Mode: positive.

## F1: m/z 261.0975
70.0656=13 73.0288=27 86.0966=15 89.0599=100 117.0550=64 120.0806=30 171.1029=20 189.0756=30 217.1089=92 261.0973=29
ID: By mass alone: 120.0806 C8H10N+, 117.0550 C5H9O3+, 89.0599 C4H9O2+, 86.0966 C5H12N+, 73.0288 C3H5O2+, 70.0656 C4H8N+. Commonly read as 120.0806 (phenylalanine immonium), 89.0599 (polyethylene glycol unit), though other structures fit. Formula: undetermined. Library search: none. Elutes at 6.7 min.

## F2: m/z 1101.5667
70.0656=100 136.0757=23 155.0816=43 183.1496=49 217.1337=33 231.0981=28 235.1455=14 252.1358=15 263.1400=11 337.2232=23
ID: By mass alone: 155.0816 C7H11N2O2+, 136.0757 C8H10NO+, 70.0656 C4H8N+. Commonly read as 136.0757 (tyrosine immonium), 70.0656 (proline immonium), though other structures fit. Formula: undetermined. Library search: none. Elutes at 6.8 min.

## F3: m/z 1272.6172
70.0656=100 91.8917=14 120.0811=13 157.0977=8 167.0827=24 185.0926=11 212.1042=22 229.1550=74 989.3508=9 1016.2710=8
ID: By mass alone: 157.0977 C7H13N2O2+, 120.0811 C8H10N+, 70.0656 C4H8N+. Commonly read as 70.0656 (proline immonium), though other structures fit. Formula: undetermined. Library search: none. Elutes at 6.8 min.

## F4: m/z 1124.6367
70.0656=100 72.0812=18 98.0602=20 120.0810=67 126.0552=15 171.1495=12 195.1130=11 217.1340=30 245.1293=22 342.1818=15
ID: By mass alone: 171.1495 C9H19N2O+, 126.0552 C6H8NO2+, 120.0810 C8H10N+, 98.0602 C5H8NO+, 72.0812 C4H10N+, 70.0656 C4H8N+. Commonly read as 120.0810 (phenylalanine immonium), 70.0656 (proline immonium), though other structures fit. Formula: undetermined. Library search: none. Elutes at 6.9 min.

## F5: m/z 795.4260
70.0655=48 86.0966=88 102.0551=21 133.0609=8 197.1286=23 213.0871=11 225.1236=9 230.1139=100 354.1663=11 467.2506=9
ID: C36H59N8O12+; most likely C36H58N8O12 as [M+H]+. No structure assigned. Elutes at 6.9 min.
Fragment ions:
70.0655 C4H8N+
86.0966 C5H12N+
102.0551 C4H8NO2+
133.0609 C4H9N2O3+
197.1286 C10H17N2O2+
213.0871 C9H13N2O4+
225.1236 C11H17N2O3+
230.1139 C9H16N3O4+

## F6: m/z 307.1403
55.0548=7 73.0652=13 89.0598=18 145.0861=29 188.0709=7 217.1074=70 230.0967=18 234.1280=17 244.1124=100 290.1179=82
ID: By mass alone: 145.0861 C7H13O3+, 89.0598 C4H9O2+, 73.0652 C4H9O+, 55.0548 C4H7+. Commonly read as 89.0598 (polyethylene glycol unit), though other structures fit. Formula: undetermined. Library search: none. Elutes at 6.9 min.

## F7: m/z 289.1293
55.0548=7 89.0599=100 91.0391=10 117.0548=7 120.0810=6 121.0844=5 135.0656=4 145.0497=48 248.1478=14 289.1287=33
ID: Tentative composition C13H21O7+. Elutes at 6.9 min.
Fragment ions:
55.0548 C4H7+
89.0599 C4H9O2+
91.0391 C3H7O3+
117.0548 C5H9O3+
135.0656 C5H11O4+
145.0497 C6H9O4+
289.1287 C13H21O7+ (precursor)

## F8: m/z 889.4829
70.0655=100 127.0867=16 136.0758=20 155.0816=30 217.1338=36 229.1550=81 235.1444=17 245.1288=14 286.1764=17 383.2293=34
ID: [M+H]+ of C46H64N8O10; a weak lead is CCC(C)C(NC(=O)C1CCCN1C(=O)CNC(=O)C1CCCN1C(=O)C(Cc1ccccc1)NC(=O)C1CCCN1C(=O)C(Cc1ccc(O)cc1)NC(=O)C(N)C(C)C)C(=O)O or something close to it. Class: Carboxylic acids and derivatives. Elutes at 6.9 min.
Candidates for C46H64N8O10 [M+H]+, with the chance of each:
CCC(C)C(NC(=O)C1CCCN1C(=O)CNC(=O)C1CCCN1C(=O)C(Cc1ccccc1)NC(=O)C1CCCN1C(=O)C(Cc1ccc(O)cc1)NC(=O)C(N)C(C)C)C(=O)O 0.23
CCC(C)C(NC(=O)C1CCCN1C(=O)CNC(=O)C1CCCN1C(=O)C(Cc1ccccc1)NC(=O)C1CCCN1C(=O)C(NC(=O)C(N)Cc1ccc(O)cc1)C(C)C)C(=O)O (in silico) 0.03
none of these 0.74
Fragment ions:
70.0655 C4H8N+
127.0867 C6H11N2O+
136.0758 C8H10NO+
155.0816 C7H11N2O2+
217.1338 C13H17N2O+
229.1550 C11H21N2O3+
235.1444 C13H19N2O2+
245.1288 C14H17N2O2+
286.1764 C13H24N3O4+

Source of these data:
Species: Bacteroides thetaiotaomicron
Instrument: Q Exactive
Preparation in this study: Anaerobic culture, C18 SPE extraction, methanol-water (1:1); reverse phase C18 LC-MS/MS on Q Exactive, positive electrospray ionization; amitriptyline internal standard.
Medium: PSB
Extract: C18 SPE, methanol-water (1:1)
Method: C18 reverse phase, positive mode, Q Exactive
Time: 72 h
Strain: VPI-5482
Treatment: Pickles extract
Title: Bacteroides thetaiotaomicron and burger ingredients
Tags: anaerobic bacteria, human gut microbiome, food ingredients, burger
